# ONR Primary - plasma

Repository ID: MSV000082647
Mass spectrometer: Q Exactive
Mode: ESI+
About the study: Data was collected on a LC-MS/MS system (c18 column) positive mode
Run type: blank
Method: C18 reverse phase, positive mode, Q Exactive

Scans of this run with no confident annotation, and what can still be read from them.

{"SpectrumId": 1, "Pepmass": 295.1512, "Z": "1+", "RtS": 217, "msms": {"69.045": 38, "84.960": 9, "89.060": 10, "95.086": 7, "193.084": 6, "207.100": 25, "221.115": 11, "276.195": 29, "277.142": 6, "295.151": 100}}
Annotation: Precursor loses H2O to 277.142. Small ions: 95.086 C7H11+, 89.060 C4H9O2+, 69.045 C3H5N2+. Possible markers: 89.060 (polyethylene glycol unit). No formula scored well. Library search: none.

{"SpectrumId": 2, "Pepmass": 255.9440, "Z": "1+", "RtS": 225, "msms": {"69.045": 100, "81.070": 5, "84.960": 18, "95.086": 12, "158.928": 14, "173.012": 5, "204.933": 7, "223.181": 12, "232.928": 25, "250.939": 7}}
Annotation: Ion formula probably C6H5Cl3N3O2+.
Assigned peaks: 69.045 C3H5N2+ | 84.960 CH3Cl2+ | 158.928 C2H2Cl3N2+ (loss of C4H3NO2)

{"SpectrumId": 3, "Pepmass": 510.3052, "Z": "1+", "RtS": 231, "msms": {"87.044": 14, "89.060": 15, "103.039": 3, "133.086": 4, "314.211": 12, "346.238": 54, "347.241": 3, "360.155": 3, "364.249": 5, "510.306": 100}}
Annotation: Ranked ion formulas (unconfirmed): C27H44NO8+ (75% of fragment height). If C27H44NO8+: assigned ions: 364.249 C21H34NO4+, 346.238 C21H32NO3+, 314.211 C20H28NO2+, 103.039 C4H7O3+, 87.044 C4H7O2+. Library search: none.
